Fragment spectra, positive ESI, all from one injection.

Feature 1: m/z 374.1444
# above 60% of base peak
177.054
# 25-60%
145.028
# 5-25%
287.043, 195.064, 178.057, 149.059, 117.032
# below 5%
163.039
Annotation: [M+NH4]+ of C16H20O9; a weak lead is COc1cc(C=CC(=O)O)ccc1OC1OC(CO)C(O)C(O)C1O or something close to it. Likely class: Organooxygen compounds. Estimated probability 0.53. Eluted at 1.9 min.
Fragment ions: 195.064 C10H11O4+; 177.054 C10H9O3+; 149.059 C9H9O2+; 145.028 C9H5O2+
Ranked candidates for C16H20O9 [M+NH4]+: COc1cc(C=CC(=O)O)ccc1OC1OC(CO)C(O)C(O)C1O: 0.36; Feruloyl Hexoside, COc1cc(C=CC(=O)OC2OC(CO)C(O)C(O)C2O)ccc1O: 0.12; something else: 0.52

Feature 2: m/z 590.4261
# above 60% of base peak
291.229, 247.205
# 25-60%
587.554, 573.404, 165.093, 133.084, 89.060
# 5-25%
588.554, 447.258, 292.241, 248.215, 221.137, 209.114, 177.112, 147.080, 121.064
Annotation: Best ion formula, uncertain: C31H60NO9+. This spectrum alone may not be enough to confirm it. Eluted at 7.6 min.

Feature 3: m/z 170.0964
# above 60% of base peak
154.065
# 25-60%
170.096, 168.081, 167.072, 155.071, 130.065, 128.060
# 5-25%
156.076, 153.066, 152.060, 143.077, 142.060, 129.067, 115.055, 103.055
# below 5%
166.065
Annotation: The ion is C12H12N+. A better scan would help confirm this. Eluted at 3.0 min.

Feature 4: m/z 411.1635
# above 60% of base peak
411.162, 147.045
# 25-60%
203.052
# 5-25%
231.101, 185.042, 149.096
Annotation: Ion C18H28NaO9+, likely [M+Na]+ of C18H28O9; structure open. Estimated probability 0.84. Eluted at 2.8 min.
Fragment ions: 411.162 precursor; 203.052 C6H12NaO6+; 185.042 C6H10NaO5+; 149.096 C10H13O+; 147.045 C9H7O2+

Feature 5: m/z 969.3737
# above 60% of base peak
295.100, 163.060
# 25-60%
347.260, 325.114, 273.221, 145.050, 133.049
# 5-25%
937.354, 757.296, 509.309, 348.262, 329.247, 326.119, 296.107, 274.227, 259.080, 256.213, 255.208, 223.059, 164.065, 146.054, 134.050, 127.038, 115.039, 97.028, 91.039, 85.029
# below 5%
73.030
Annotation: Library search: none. No confident formula. Fragments with one fitting formula: 115.039 C5H7O3+, 91.039 C3H7O3+, 85.029 C4H5O2+. Eluted at 5.0 min.

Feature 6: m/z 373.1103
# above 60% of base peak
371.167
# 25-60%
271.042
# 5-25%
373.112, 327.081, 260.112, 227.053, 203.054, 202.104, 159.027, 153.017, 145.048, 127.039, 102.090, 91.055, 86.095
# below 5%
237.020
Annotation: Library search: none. No confident formula. Fragments with one fitting formula: 127.039 C6H7O3+, 91.055 C7H7+. Eluted at 3.5 min.

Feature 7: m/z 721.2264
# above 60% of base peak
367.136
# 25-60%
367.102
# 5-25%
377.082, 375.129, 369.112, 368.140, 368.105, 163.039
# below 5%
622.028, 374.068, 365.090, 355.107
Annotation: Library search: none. Candidate ion formulas, none certain: C34H42O15P+, score 0.25. Eluted at 2.1 min.

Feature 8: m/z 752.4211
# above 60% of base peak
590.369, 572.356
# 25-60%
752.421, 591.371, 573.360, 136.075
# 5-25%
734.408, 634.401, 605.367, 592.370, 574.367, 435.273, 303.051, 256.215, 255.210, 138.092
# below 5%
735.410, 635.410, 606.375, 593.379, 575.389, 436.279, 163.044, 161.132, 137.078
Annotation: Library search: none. Candidate ion formulas, none certain: C37H63NNaO13+, score 0.08. Neutral losses: C6H10O5 to 590.369, C6H12O6 to 572.356. Eluted at 3.7 min.

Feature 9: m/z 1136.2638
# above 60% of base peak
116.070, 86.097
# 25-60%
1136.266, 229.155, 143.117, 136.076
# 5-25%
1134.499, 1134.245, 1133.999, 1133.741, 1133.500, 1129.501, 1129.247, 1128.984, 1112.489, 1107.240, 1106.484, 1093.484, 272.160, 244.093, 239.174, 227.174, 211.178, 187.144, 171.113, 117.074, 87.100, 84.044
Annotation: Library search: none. No confident formula. Fragments with one fitting formula: 136.076 C8H10NO+, 116.070 C5H10NO2+, 86.097 C5H12N+, 84.044 C4H6NO+. Possible markers: 136.076 (tyrosine immonium), 86.097 (leucine or isoleucine immonium). Eluted at 5.3 min.

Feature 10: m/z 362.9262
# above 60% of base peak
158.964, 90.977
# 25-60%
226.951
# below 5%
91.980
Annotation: Likely inorganic or metal-containing ion. Estimated probability 0.80. Eluted at 13.2 min.

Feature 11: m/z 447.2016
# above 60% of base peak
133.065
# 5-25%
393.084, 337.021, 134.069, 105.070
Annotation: Ion C24H31O8+, likely [M+H]+ of C24H30O8; structure open. Likely class: Benzene and substituted derivatives. Estimated probability 0.86. Eluted at 5.6 min.
Fragment ions: 133.065 C9H9O+; 105.070 C8H9+

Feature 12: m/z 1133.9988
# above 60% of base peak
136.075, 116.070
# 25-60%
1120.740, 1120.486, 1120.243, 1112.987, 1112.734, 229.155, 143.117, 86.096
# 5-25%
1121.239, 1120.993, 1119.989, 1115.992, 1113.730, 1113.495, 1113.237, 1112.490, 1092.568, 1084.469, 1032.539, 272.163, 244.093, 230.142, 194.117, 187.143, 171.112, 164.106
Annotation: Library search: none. No confident formula. Fragments with one fitting formula: 171.112 C8H15N2O2+, 136.075 C8H10NO+, 116.070 C5H10NO2+, 86.096 C5H12N+. Possible markers: 136.075 (tyrosine immonium), 86.096 (leucine or isoleucine immonium). Eluted at 5.1 min.

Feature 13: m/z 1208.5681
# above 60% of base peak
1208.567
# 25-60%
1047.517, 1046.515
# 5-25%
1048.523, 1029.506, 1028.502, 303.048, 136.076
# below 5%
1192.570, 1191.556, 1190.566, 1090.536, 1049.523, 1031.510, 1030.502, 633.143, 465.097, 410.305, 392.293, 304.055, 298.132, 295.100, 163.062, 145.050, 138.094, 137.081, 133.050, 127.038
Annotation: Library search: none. No confident formula. Neutral losses: C6H10O5 to 1046.515, C6H12O6 to 1028.502. Fragments with one fitting formula: 136.076 C8H10NO+. Possible markers: 136.076 (tyrosine immonium). Eluted at 3.7 min.

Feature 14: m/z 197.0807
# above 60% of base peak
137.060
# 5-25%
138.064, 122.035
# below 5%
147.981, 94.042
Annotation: [M+H]+ of C10H12O4; a weak lead is 4Hydroxy3MEthoxyPhenylPropionic acid, COc1cc(CCC(=O)O)ccc1O or something close to it. Likely class: Phenols. Estimated probability 0.60. Eluted at 2.4 min.
Fragment ions: 137.060 C8H9O2+ loss of C2H4O2; 122.035 C7H6O2+•
Ranked candidates for C10H12O4 [M+H]+: 4Hydroxy3MEthoxyPhenylPropionic acid, COc1cc(CCC(=O)O)ccc1O: 0.46; COC(=O)Cc1ccc(O)c(OC)c1: 0.14; something else: 0.40

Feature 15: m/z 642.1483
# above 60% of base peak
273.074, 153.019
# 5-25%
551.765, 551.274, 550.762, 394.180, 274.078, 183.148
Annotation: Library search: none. Candidate ion formulas, none certain: C30H28NO15+, score 0.10. Eluted at 3.6 min.

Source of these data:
Source given for the study: food metagenome
Mass spectrometer: maXis
Preparation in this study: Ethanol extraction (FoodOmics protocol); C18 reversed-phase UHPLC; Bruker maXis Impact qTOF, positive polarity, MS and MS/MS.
Run details: material: tomato; time: Day 0; extract: ethanol; method: C18 reversed-phase UHPLC, maXis Impact, positive mode
Project: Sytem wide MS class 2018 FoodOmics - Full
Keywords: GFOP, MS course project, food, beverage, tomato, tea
